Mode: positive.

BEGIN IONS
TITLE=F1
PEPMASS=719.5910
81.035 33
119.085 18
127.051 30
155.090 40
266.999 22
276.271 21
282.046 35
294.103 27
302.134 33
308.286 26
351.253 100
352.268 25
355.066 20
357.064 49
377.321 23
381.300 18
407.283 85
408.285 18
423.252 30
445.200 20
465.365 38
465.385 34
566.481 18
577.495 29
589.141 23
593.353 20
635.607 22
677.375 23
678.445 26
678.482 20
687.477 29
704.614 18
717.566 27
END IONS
Unassigned. Elutes at 7.2 min.

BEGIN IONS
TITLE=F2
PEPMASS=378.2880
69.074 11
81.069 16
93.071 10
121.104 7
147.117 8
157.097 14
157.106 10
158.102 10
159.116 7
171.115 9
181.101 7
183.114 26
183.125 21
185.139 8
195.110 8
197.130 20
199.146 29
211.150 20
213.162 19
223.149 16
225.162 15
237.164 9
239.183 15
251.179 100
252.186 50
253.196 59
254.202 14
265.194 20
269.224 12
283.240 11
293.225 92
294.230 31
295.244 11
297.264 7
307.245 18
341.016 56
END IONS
Unassigned. Elutes at 7.2 min.

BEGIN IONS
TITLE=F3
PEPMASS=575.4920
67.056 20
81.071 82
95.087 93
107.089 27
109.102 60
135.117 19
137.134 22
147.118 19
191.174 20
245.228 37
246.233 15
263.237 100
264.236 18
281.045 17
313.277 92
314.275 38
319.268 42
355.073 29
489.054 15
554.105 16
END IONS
No annotation. Elutes at 7.2 min.

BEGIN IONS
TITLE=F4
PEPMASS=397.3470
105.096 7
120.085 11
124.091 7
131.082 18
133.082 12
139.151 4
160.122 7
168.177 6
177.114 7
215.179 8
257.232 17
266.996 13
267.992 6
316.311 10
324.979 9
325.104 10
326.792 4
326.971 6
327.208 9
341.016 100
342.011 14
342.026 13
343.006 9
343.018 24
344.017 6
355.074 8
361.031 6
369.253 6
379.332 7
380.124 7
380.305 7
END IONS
Composition C28H45O+; not identified further. A better scan would help confirm this. Much of the strong signal is not assigned to this ion. Elutes at 7.3 min.

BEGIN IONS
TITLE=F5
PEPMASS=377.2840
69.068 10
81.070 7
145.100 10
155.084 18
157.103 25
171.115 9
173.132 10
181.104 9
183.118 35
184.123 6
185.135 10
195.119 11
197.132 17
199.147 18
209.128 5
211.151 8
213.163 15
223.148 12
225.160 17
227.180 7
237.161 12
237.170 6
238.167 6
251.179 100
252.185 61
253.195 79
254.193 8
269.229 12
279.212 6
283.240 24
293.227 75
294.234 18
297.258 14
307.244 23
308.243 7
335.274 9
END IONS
Ranked ion formulas (unconfirmed): C27H37O+ 0.71. Assuming C27H37O+: main product ions: 335.274 C25H35+, 297.258 C22H33+, 293.227 C22H29+, 279.212 C21H27+, 253.195 C19H25+, 251.179 C19H23+, 227.180 C17H23+, 223.148 C17H19+, 197.132 C15H17+, 183.118 C14H15+, 173.132 C13H17+, 81.070 C6H9+. Elutes at 7.3 min.

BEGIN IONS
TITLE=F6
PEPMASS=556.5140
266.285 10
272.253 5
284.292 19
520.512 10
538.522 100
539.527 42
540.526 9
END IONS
Likely inorganic or metal-containing ion. Elutes at 7.3 min.

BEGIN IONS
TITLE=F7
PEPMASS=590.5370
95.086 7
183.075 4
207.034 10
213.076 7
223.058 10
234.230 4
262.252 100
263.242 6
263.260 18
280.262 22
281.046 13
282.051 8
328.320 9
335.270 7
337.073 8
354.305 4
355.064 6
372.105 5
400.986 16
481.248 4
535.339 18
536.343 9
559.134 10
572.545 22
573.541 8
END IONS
Ranked ion formulas (unconfirmed): C34H72NO6+ 0.17. Elutes at 7.3 min.

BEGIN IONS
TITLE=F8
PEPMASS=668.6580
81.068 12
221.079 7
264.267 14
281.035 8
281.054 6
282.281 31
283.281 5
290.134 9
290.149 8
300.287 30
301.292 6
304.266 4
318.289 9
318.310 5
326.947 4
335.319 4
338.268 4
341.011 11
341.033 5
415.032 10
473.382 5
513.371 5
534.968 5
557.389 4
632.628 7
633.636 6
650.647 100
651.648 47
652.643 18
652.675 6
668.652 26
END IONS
Probably Cer 42:0;O3, C42H85NO4, as [M+H]+. Elutes at 7.3 min.

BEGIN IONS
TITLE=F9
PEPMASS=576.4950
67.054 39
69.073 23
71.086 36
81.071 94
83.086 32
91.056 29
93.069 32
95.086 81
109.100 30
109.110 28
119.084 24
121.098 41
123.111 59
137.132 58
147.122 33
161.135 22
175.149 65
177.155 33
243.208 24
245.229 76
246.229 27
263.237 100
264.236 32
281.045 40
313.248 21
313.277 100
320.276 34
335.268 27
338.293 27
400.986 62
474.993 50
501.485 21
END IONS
No confident match or formula. Elutes at 7.3 min.

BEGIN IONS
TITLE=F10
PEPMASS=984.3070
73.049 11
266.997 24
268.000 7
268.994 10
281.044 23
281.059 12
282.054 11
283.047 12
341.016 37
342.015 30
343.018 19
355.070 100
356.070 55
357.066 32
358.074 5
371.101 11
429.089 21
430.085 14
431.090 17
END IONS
Likely siloxane background ion. Elutes at 7.3 min.

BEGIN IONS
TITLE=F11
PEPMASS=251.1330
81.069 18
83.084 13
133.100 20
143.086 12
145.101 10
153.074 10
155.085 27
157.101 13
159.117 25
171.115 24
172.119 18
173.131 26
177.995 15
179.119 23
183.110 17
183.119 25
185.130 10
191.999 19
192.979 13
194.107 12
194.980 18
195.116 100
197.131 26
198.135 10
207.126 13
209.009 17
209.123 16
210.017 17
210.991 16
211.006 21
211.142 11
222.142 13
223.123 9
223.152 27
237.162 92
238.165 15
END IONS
Precursor loses C2H2O to 209.123. Elutes at 7.3 min.

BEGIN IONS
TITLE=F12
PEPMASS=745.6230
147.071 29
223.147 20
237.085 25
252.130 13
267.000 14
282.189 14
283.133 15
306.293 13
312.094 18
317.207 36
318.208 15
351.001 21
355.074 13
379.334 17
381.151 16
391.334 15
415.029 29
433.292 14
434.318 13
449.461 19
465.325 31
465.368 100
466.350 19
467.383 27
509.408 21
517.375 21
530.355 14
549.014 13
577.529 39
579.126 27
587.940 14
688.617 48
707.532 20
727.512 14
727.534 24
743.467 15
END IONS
Tentative composition C42H86N2O6P+. A better scan would help confirm this. Elutes at 7.3 min.

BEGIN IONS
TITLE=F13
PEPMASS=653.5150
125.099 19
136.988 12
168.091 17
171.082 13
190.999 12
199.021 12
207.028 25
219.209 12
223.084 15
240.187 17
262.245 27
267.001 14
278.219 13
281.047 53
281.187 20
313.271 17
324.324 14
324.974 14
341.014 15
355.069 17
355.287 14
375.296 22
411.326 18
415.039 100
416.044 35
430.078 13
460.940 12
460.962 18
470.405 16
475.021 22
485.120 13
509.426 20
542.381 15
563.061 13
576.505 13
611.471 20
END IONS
Tentative composition C40H70NaO5+. Another ion of the same compound would help confirm this. Much of the strong signal is not assigned to this ion. Elutes at 7.4 min.

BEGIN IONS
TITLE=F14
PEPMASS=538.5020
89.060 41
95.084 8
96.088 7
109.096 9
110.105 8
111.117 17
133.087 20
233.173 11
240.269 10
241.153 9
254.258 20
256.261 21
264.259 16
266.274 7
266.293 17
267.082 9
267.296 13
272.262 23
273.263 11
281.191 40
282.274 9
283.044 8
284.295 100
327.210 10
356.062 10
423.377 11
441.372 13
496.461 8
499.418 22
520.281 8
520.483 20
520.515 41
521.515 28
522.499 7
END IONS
Unknown. Elutes at 7.4 min.

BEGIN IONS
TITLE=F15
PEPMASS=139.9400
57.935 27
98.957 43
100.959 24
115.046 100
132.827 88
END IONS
Likely inorganic or metal-containing ion. Elutes at 7.4 min.

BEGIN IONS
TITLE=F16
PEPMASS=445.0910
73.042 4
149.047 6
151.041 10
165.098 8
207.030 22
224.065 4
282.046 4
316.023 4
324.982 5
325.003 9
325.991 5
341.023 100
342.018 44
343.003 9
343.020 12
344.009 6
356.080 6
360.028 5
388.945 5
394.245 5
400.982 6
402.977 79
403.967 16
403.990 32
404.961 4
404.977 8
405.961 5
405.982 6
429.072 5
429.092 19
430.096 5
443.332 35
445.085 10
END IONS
Likely siloxane background ion. A better scan would help confirm this. Elutes at 7.5 min.

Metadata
MS platform: Xevo TQ MS
Run type: blank
Project: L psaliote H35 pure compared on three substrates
